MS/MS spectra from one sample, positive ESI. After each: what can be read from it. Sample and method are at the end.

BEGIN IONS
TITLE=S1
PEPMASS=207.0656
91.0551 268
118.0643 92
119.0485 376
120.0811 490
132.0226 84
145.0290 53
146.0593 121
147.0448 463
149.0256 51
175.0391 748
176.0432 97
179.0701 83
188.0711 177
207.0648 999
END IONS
Losses from the precursor: CO to 179.0701, CH4O to 175.0391, C2H4O2 to 147.0448. RT = 1.9 min

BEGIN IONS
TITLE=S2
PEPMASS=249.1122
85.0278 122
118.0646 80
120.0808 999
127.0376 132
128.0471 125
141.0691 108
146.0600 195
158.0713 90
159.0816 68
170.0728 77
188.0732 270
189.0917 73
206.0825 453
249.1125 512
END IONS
By mass alone: 158.0713 C9H8N3+, 120.0808 C8H10N+, 118.0646 C8H8N+. RT = 1.9 min

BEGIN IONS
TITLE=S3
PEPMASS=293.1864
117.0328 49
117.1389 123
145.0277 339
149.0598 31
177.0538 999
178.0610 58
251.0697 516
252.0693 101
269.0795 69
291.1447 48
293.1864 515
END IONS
Likely formula C16H24N2O3 ([M+H]+, ion C16H25N2O3+). Class: Cinnamic acids and derivatives. This scan alone may not settle the call. Estimated probability 0.83. RT = 1.9 min.
Candidates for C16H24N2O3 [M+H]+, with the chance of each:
CNCCCCCNC(=O)C=Cc1ccc(O)c(OC)c1 (in silico), p=0.11
COc1cc(C=CC(=O)NCCCCCCN)ccc1O (in silico), p=0.07
something else, p=0.82
Annotated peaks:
m/z 117.0328 C8H5O+
m/z 117.1389 C6H17N2+
m/z 145.0277 C9H5O2+
m/z 177.0538 C10H9O3+
m/z 293.1864 C16H25N2O3+ precursor

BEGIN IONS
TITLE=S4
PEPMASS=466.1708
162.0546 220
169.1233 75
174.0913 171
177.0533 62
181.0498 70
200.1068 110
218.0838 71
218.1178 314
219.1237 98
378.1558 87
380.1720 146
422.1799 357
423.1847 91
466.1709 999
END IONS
Losses from the precursor: CO2 to 422.1799. RT = 2.0 min

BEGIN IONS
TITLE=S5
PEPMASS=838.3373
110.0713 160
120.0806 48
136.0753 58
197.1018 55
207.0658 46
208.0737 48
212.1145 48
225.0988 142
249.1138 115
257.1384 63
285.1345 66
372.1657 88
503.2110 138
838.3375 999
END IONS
Ion formula probably C38H48N9O13+. Estimated probability 0.57. RT = 2.0 min.
Annotated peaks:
m/z 110.0713 C5H8N3+
m/z 120.0806 C8H10N+
m/z 136.0753 C8H10NO+
m/z 197.1018 C7H17O6+
m/z 212.1145 C8H14N5O2+
m/z 225.0988 C9H13N4O3+
m/z 249.1138 C15H13N4+
m/z 257.1384 C13H21O5+
m/z 838.3375 C38H48N9O13+ precursor

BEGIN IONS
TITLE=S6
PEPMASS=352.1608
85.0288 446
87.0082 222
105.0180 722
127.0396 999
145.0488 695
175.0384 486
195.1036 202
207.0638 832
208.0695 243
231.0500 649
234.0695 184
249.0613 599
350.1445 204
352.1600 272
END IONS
Ion formula probably C14H26NO9+. Estimated probability 0.68. RT = 2.0 min.
Candidates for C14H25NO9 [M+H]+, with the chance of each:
COC1OC(COC(=O)CNC(=O)OC(C)(C)C)C(O)C(O)C1O, p=0.14
something else, p=0.86
Annotated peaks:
m/z 85.0288 C4H5O2+
m/z 87.0082 C3H3O3+
m/z 105.0180 C3H5O4+
m/z 127.0396 C6H7O3+
m/z 145.0488 C6H9O4+
m/z 175.0384 C10H7O3+
m/z 249.0613 C9H13O8+
m/z 352.1600 C14H26NO9+ precursor

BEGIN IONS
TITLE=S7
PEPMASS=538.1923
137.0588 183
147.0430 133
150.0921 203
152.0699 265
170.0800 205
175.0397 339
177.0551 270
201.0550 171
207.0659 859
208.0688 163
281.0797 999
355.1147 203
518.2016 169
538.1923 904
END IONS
Likely formula C25H31NO12 ([M+H]+, ion C25H32NO12+). Estimated probability 0.94. RT = 2.0 min.
Candidates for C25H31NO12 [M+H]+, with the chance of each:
COc1cc(C=CC(=O)OCC2OC(OCc3cnc(C)c(O)c3CO)C(O)C(O)C2O)cc(OC)c1O (in silico), p=0.18
something else, p=0.82
Annotated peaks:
m/z 137.0588 C8H9O2+
m/z 150.0921 C9H12NO+
m/z 152.0699 C8H10NO2+
m/z 175.0397 C10H7O3+
m/z 177.0551 C10H9O3+
m/z 201.0550 C12H9O3+
m/z 207.0659 C11H11O4+
m/z 538.1923 C25H32NO12+ precursor

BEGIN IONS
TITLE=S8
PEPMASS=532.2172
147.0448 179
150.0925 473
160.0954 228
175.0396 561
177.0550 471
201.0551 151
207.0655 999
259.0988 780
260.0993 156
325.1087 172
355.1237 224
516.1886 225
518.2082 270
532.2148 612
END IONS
No annotation. RT = 2.0 min

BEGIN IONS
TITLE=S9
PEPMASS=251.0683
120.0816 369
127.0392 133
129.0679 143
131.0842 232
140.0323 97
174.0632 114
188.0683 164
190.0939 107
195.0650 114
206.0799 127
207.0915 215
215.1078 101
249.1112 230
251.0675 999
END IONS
By mass alone: 127.0392 C6H7O3+. RT = 2.0 min

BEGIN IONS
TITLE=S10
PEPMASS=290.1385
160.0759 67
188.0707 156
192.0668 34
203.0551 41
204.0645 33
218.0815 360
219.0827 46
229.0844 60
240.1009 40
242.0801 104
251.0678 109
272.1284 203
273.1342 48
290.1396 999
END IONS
Likely formula C16H19NO4 ([M+H]+, ion C16H20NO4+). Class: Quinolines and derivatives. Estimated probability 0.88. RT = 2.0 min.
Candidates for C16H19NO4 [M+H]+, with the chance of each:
Balfourodine, COc1cccc2c(=O)c3c(n(C)c12)OC(C(C)(C)O)C3, p=0.12
COc1cccc2c3c(c(=O)n(C)c12)CC(C(C)(C)O)O3, p=0.12
COc1c2c(nc3c(OC)cccc13)OC(C)(C)C(O)C2, p=0.07
COc1c2c(nc3c(OC)cccc13)OC(C(C)(C)O)C2, p=0.04
something else, p=0.65
Annotated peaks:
m/z 160.0759 C10H10NO+
m/z 188.0707 C11H10NO2+
m/z 218.0815 C12H12NO3+ (C4H8O lost)
m/z 272.1284 C16H18NO3+ (H2O lost)
m/z 290.1396 C16H20NO4+ precursor

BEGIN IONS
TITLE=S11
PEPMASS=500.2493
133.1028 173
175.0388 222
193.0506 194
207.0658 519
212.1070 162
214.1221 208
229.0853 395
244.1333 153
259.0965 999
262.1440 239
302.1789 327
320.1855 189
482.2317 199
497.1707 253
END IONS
Ion formula probably C24H38NO10+. Estimated probability 0.60. RT = 2.0 min.
Annotated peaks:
m/z 175.0388 C10H7O3+
m/z 193.0506 C10H9O4+
m/z 207.0658 C11H11O4+
m/z 212.1070 C14H14NO+
m/z 214.1221 C14H16NO+
m/z 229.0853 C14H13O3+
m/z 244.1333 C15H18NO2+
m/z 259.0965 C15H15O4+
m/z 262.1440 C15H20NO3+
m/z 320.1855 C18H26NO4+

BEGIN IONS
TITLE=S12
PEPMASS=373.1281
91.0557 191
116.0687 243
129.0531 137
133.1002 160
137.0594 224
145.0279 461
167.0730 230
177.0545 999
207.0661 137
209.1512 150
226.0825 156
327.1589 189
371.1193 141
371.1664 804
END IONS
Ion formula probably C20H21O7+. RT = 2.0 min

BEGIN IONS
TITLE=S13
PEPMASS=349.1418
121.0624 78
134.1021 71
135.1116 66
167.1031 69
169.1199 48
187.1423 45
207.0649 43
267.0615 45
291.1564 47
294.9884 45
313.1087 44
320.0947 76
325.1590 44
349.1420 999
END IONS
The ion is C20H22NaO4+. This ion alone may not settle the call. RT = 2.1 min

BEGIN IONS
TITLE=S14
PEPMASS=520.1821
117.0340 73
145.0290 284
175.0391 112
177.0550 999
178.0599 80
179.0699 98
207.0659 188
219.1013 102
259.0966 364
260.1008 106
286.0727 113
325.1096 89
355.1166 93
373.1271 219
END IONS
The ion is C25H30NO11+. Class: Carboxylic acids and derivatives. This scan alone may not settle the call. Estimated probability 0.94. RT = 2.1 min.
Annotated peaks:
m/z 117.0340 C8H5O+
m/z 145.0290 C9H5O2+
m/z 175.0391 C10H7O3+
m/z 177.0550 C10H9O3+
m/z 179.0699 C10H11O3+
m/z 207.0659 C11H11O4+
m/z 219.1013 C13H15O3+
m/z 259.0966 C15H15O4+
m/z 355.1166 C20H19O6+
m/z 373.1271 C20H21O7+

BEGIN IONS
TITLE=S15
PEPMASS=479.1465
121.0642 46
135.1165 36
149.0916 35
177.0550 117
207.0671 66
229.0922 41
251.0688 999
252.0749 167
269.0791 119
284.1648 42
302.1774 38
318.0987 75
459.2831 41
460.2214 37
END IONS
The ion is C28H24NaO6+. This scan alone may not settle the call. Estimated probability 0.95. RT = 2.1 min.
Annotated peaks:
m/z 121.0642 C8H9O+
m/z 177.0550 C10H9O3+
m/z 251.0688 C14H12NaO3+
m/z 269.0791 C14H14NaO4+

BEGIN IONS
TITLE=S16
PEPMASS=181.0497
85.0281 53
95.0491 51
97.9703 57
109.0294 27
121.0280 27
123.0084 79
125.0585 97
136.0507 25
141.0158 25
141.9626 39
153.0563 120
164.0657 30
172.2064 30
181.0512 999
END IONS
Losses from the precursor: C2H4O2 to 121.0280, C3H2O3 to 95.0491. By mass alone: 95.0491 C6H7O+, 85.0281 C4H5O2+. RT = 2.1 min

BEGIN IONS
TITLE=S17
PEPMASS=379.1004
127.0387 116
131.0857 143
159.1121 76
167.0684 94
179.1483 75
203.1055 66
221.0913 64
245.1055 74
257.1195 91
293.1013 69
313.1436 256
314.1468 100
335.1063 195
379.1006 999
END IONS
Ion formula probably C16H20NaO9+. This scan alone may not settle the call. RT = 2.1 min

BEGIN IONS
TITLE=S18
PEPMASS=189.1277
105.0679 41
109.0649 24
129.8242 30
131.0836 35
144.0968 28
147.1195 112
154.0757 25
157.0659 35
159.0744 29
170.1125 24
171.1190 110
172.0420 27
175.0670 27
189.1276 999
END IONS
The ion is C13H17O+. This scan alone may not settle the call. RT = 2.2 min

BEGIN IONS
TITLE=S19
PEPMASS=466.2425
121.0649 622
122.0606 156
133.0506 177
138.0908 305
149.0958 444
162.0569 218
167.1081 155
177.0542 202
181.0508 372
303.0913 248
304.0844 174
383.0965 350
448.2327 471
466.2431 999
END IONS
Likely formula C24H35NO8 ([M+H]+, ion C24H36NO8+). This scan alone may not settle the call. Estimated probability 0.84. RT = 2.2 min.
Annotated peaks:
m/z 121.0649 C8H9O+
m/z 122.0606 C7H8NO+
m/z 133.0506 C5H9O4+
m/z 138.0908 C8H12NO+
m/z 149.0958 C10H13O+
m/z 177.0542 C10H9O3+
m/z 448.2327 C24H34NO7+ (H2O lost)
m/z 466.2431 C24H36NO8+ precursor

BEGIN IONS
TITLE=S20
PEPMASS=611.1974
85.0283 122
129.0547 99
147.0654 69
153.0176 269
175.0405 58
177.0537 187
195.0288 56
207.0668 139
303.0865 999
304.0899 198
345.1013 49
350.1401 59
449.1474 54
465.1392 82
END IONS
[M+H]+ of C28H34O15; a weak lead is Hesperidin, COc1ccc(C2CC(=O)c3c(O)cc(OC4OC(COC5OC(C)C(O)C(O)C5O)C(O)C(O)C4O)cc3O2)cc1O or something close to it. Class: Flavonoids. Estimated probability 0.66. RT = 2.2 min.
Candidates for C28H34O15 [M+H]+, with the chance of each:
Hesperidin, COc1ccc(C2CC(=O)c3c(O)cc(OC4OC(COC5OC(C)C(O)C(O)C5O)C(O)C(O)C4O)cc3O2)cc1O, p=0.66
Clematin, COc1cc(C2CC(=O)c3c(O)cc(OC4OC(COC5OC(C)C(O)C(O)C5O)C(O)C(O)C4O)cc3O2)ccc1O, p=0.04
Neohesperidin, COc1ccc(C2CC(=O)c3c(O)cc(OC4OC(CO)C(O)C(O)C4OC4OC(C)C(O)C(O)C4O)cc3O2)cc1O, p=0.04
COc1ccc(C=CC(=O)c2c(O)cc(OC3OC(CO)C(O)C(O)C3OC3OC(C)C(O)C(O)C3O)cc2O)cc1O, p=0.03
something else, p=0.23
Annotated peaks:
m/z 85.0283 C4H5O2+
m/z 129.0547 C6H9O3+
m/z 147.0654 C6H11O4+
m/z 153.0176 C7H5O4+
m/z 177.0537 C10H9O3+
m/z 195.0288 C9H7O5+
m/z 303.0865 C16H15O6+
m/z 465.1392 C22H25O11+

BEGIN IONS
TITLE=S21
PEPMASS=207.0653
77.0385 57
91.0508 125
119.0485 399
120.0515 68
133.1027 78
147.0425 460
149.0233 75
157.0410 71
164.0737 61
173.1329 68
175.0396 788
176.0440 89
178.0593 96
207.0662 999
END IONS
The ion is C11H11O4+. This scan alone may not settle the call. Estimated probability 0.98. RT = 2.2 min.
Annotated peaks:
m/z 77.0385 C6H5+
m/z 119.0485 C8H7O+ (C3H4O3 lost)
m/z 149.0233 C8H5O3+ (C3H6O lost)
m/z 175.0396 C10H7O3+ (CH4O lost)
m/z 207.0662 C11H11O4+ precursor

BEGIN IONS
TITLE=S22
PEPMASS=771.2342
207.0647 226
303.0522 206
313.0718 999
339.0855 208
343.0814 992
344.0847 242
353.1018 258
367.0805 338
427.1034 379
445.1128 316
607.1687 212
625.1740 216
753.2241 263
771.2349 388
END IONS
[M+H]+ of C34H42O20; a weak lead is 7-O-[alpha-rhamnosyl-(1->2)-glucosyl]isoscoparin, COc1cc(-c2cc(=O)c3c(O)c(C4OC(CO)C(O)C(O)C4O)c(OC4OC(CO)C(O)C(O)C4OC4OC(C)C(O)C(O)C4O)cc3o2)ccc1O or something close to it. Class: Flavonoids. Estimated probability 0.52. RT = 2.2 min.
Annotated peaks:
m/z 207.0647 C11H11O4+
m/z 313.0718 C17H13O6+
m/z 339.0855 C19H15O6+
m/z 343.0814 C18H15O7+
m/z 353.1018 C20H17O6+
m/z 367.0805 C20H15O7+
m/z 427.1034 C22H19O9+
m/z 445.1128 C22H21O10+
m/z 753.2241 C34H41O19+ (H2O lost)
m/z 771.2349 C34H43O20+ precursor

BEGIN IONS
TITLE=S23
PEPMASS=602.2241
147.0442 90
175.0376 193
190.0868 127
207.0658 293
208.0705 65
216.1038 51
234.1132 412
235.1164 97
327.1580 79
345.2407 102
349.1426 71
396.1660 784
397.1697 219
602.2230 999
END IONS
Ion formula probably C30H36NO12+. Estimated probability 0.53. RT = 2.3 min.
Annotated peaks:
m/z 147.0442 C9H7O2+
m/z 190.0868 C11H12NO2+
m/z 207.0658 C11H11O4+
m/z 234.1132 C13H16NO3+
m/z 327.1580 C20H23O4+
m/z 349.1426 C22H21O4+
m/z 396.1660 C19H26NO8+
m/z 602.2230 C30H36NO12+ precursor

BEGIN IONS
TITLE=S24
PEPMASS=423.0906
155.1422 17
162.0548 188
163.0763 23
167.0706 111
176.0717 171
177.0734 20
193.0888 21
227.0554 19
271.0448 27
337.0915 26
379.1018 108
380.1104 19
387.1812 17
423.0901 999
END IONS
Likely formula C17H20O11 ([M+Na]+, ion C17H20NaO11+). RT = 2.3 min

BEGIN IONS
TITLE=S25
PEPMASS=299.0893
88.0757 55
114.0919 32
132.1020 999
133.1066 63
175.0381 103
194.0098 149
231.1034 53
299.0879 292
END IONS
Ion formula probably C15H16NaO5+. This scan alone may not settle the call. Much of the strong signal is not assigned to this ion. RT = 2.3 min

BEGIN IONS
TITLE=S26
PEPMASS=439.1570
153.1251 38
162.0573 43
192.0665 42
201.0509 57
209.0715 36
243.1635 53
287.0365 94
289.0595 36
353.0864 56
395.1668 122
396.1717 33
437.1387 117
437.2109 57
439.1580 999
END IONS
The ion is C19H28NaO10+. This scan alone may not settle the call. RT = 2.4 min

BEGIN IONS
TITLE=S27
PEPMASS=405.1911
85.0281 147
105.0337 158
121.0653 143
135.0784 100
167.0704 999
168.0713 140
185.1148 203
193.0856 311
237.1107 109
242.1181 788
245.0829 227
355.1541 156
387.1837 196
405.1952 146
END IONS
Likely formula C22H28O7 ([M+H]+, ion C22H29O7+). Estimated probability 0.76. RT = 2.4 min.
Annotated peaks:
m/z 85.0281 C4H5O2+
m/z 105.0337 C7H5O+
m/z 121.0653 C8H9O+
m/z 167.0704 C9H11O3+
m/z 193.0856 C11H13O3+
m/z 355.1541 C21H23O5+ (CH6O2 lost)
m/z 405.1952 C22H29O7+ precursor

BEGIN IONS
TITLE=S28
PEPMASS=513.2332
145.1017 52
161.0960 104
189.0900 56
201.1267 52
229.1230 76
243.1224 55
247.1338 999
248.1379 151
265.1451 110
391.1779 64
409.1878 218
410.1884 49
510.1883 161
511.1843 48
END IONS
Likely formula C25H36O11 ([M+H]+, ion C25H37O11+). Estimated probability 0.82. RT = 2.4 min.
Annotated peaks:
m/z 145.1017 C11H13+
m/z 161.0960 C11H13O+
m/z 201.1267 C14H17O+
m/z 229.1230 C15H17O2+
m/z 243.1224 C12H19O5+
m/z 247.1338 C15H19O3+

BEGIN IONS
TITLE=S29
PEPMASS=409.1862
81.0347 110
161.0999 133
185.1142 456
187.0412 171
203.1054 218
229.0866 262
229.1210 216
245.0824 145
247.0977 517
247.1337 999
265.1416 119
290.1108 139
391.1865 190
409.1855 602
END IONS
Likely formula C21H28O8 ([M+H]+, ion C21H29O8+). RT = 2.4 min

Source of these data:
Organism or sample type: Citrus sinensis
Acquired on: maXis 4G
Preparation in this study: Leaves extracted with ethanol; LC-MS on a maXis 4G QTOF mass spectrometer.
Extract: ethanol
Method: maXis 4G LC-MS
Material: leaf
Project: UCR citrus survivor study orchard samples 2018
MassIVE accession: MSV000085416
